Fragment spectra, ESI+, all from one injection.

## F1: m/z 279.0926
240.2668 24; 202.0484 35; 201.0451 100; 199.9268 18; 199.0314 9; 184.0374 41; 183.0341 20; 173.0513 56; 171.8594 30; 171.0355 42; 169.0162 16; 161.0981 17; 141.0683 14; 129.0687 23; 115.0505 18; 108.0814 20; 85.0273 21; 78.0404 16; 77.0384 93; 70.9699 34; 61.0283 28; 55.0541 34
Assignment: [M+H]+ of C18H15OP; best candidate, uncertain: Triphenylphosphine oxide, O=P(c1ccccc1)(c1ccccc1)c1ccccc1. Observed at 158 s.

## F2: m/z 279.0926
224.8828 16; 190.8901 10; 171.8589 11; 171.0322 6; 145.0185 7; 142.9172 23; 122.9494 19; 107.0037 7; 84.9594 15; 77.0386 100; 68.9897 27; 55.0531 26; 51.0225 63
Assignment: The ion is C18H16OP+. A better scan would help confirm this. Observed at 158 s.

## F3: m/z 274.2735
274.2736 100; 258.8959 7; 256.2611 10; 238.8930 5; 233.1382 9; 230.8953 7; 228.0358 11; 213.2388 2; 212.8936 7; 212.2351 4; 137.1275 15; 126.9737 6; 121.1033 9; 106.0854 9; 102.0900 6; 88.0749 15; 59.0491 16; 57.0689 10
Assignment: [M+H]+ of C16H35NO2; a weak lead is Lauryldiethanolamine, CCCCCCCCCCCCN(CCO)CCO or something close to it. Observed at 158 s.

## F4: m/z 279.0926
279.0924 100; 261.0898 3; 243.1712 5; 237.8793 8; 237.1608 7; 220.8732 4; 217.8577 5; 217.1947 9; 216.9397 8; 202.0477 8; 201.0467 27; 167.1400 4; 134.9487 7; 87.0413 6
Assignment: [M+H]+ of C18H15OP, probably Triphenylphosphine oxide, O=P(c1ccccc1)(c1ccccc1)c1ccccc1. Observed at 159 s.

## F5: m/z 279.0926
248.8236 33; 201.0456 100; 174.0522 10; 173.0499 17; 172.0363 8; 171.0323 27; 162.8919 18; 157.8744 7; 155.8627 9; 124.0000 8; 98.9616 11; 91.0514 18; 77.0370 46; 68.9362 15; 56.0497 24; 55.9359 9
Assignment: [M+H]+ of C18H15OP, probably Triphenylphosphine oxide, O=P(c1ccccc1)(c1ccccc1)c1ccccc1. Much of the strong signal is not assigned to this ion. Observed at 159 s.

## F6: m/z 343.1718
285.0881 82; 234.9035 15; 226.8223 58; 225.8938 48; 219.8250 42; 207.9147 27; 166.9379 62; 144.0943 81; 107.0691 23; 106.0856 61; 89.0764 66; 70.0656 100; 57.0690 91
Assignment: Fragments with one fitting formula: 106.0856 C4H12NO2+, 70.0656 C4H8N+, 57.0690 C4H9+. No formula scored well. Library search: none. Observed at 159 s.

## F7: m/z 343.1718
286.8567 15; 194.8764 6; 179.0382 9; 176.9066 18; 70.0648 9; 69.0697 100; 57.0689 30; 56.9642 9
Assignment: Fragments with one fitting formula: 70.0648 C4H8N+, 69.0697 C5H9+. No formula scored well. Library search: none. Observed at 159 s.

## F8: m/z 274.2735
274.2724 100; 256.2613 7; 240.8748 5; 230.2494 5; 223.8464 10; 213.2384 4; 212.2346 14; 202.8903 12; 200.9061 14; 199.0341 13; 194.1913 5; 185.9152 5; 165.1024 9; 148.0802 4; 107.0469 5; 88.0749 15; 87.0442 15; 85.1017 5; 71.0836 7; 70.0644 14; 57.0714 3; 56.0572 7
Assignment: [M+H]+ of C16H35NO2; a weak lead is Lauryldiethanolamine, CCCCCCCCCCCCN(CCO)CCO or something close to it. Observed at 160 s.

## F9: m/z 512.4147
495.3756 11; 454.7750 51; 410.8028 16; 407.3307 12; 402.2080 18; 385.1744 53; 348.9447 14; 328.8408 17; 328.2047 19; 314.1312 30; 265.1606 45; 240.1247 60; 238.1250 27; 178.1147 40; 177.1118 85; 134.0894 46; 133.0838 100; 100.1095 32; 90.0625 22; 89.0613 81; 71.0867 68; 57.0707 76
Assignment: The ion is C26H58NO8+. A better scan would help confirm this. Much of the strong signal is not assigned to this ion. Observed at 160 s.

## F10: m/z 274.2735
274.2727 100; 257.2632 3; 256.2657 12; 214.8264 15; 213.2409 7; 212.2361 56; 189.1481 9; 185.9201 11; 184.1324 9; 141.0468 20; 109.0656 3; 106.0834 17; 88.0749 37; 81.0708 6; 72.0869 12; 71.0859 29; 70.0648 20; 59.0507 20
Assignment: [M+H]+ of C16H35NO2; a weak lead is Lauryldiethanolamine, CCCCCCCCCCCCN(CCO)CCO or something close to it. Confidence 0.61. Observed at 161 s.
Possible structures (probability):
0.44 Lauryldiethanolamine, CCCCCCCCCCCCN(CCO)CCO as [M+H]+
0.39 Palmitic acid, CCCCCCCCCCCCCCCC(=O)O as [M+NH4]+
0.17 something else
Annotated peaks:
70.0648: C4H8N+
71.0859: C5H11+
88.0749: C4H10NO+
212.2361: C14H30N+
274.2727: precursor

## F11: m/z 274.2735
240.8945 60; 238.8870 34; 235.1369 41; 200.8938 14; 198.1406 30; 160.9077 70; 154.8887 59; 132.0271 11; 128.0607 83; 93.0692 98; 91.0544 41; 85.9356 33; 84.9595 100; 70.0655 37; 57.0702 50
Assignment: Best ion formula, uncertain: C16H36NO2+. Much of the strong signal is not assigned to this ion. Observed at 161 s.

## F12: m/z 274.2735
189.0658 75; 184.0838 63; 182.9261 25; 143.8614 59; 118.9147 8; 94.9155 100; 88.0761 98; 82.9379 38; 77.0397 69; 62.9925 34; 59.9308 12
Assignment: Best ion formula, uncertain: C16H36NO2+. Much of the strong signal is not assigned to this ion. Observed at 161 s.

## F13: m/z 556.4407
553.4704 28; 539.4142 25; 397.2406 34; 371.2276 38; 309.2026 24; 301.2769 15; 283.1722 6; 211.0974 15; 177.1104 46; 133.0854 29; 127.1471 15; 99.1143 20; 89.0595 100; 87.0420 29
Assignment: Likely Octaethylene glycol monododecyl ether, CCCCCCCCCCCCOCCOCCOCCOCCOCCOCCOCCOCCO or a close isomer (C28H58O9, [M+NH4]+). Likely class: Organooxygen compounds. Confidence 0.74. Observed at 161 s.
Possible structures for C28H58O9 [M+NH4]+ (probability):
0.74 Octaethylene glycol monododecyl ether, CCCCCCCCCCCCOCCOCCOCCOCCOCCOCCOCCOCCO
0.26 something else
Annotated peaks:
89.0595: C4H9O2+
127.1471: C9H19+
133.0854: C6H13O3+
211.0974: C11H15O4+
301.2769: C21H35N+•
371.2276: C16H35O9+
539.4142: C28H59O9+

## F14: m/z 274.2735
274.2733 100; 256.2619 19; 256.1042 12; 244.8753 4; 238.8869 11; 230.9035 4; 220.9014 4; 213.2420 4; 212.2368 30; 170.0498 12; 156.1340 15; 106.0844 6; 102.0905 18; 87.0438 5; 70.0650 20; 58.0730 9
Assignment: The ion is C16H36NO2+. Confidence 0.96. Observed at 162 s.
Possible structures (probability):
0.30 Palmitic acid, CCCCCCCCCCCCCCCC(=O)O as [M+NH4]+
0.09 Lauryldiethanolamine, CCCCCCCCCCCCN(CCO)CCO as [M+H]+
0.61 something else
Annotated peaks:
70.0650: C4H8N+
87.0438: C4H7O2+
102.0905: C5H12NO+
212.2368: C14H30N+
256.2619: C16H34NO+
274.2733: precursor

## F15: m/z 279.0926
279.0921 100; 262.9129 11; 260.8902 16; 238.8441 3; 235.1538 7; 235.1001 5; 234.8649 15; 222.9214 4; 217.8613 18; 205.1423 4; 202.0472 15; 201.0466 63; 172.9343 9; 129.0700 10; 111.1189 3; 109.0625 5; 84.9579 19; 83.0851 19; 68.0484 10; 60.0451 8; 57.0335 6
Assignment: [M+H]+ of C18H15OP; best candidate, uncertain: Triphenylphosphine oxide, O=P(c1ccccc1)(c1ccccc1)c1ccccc1. Observed at 162 s.

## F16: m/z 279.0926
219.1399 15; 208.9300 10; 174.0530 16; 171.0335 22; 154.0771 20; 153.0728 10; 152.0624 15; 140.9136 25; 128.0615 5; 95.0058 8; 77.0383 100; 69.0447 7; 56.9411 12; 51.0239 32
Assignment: The ion is C18H16OP+. Observed at 163 s.

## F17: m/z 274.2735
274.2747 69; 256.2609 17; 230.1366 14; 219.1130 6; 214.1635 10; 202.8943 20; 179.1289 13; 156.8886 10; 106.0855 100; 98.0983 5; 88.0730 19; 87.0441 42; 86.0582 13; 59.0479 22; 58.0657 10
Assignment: The ion is C16H36NO2+. Confidence 0.91. Observed at 163 s.
Possible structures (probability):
0.30 Palmitic acid, CCCCCCCCCCCCCCCC(=O)O as [M+NH4]+
0.08 Lauryldiethanolamine, CCCCCCCCCCCCN(CCO)CCO as [M+H]+
0.05 2,2-dihydroxyethyl-dodecyl-dimethylazanium, CCCCCCCCCCCC[N+](C)(C)CC(O)O as [M]+
0.57 something else
Annotated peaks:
58.0657: C3H8N+
87.0441: C4H7O2+
106.0855: C4H12NO2+
274.2747: precursor

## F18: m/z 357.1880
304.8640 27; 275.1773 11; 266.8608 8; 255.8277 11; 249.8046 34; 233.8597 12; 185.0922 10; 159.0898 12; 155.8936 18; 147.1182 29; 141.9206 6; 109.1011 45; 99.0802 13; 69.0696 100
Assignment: Fragments with one fitting formula: 109.1011 C8H13+, 69.0696 C5H9+. No formula scored well. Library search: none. Observed at 163 s.

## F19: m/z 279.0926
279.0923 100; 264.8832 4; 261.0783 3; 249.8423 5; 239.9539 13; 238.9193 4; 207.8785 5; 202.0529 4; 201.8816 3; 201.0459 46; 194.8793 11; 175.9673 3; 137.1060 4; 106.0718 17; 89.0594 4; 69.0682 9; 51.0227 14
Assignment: [M+H]+ of C18H15OP, probably Triphenylphosphine oxide, O=P(c1ccccc1)(c1ccccc1)c1ccccc1. Observed at 164 s.

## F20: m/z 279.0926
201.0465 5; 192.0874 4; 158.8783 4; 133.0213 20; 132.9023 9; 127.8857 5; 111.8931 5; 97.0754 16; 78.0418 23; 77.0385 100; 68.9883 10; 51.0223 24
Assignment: The ion is C18H16OP+. A better scan would help confirm this. Observed at 164 s.

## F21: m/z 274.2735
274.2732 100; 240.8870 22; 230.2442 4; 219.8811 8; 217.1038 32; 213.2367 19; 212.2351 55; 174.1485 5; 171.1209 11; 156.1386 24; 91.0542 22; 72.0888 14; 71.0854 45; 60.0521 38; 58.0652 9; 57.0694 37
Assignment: Best ion formula, uncertain: C16H36NO2+. Much of the strong signal is not assigned to this ion. Observed at 164 s.

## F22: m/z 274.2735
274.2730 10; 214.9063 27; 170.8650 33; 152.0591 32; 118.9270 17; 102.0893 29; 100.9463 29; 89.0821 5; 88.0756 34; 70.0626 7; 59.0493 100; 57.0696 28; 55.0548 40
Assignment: The ion is C16H36NO2+. Confidence 0.95. Observed at 164 s.
Possible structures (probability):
0.30 Palmitic acid, CCCCCCCCCCCCCCCC(=O)O as [M+NH4]+
0.08 Lauryldiethanolamine, CCCCCCCCCCCCN(CCO)CCO as [M+H]+
0.62 something else
Annotated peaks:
55.0548: C4H7+
57.0696: C4H9+
59.0493: C3H7O+
88.0756: C4H10NO+
274.2730: precursor

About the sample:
Sample origin: Tunicata
Instrument: 6545 Q-TOF LC/MS
Preparation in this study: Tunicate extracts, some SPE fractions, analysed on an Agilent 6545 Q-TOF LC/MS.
Material: tunicate
Method: Agilent 6545 Q-TOF LC/MS
Project: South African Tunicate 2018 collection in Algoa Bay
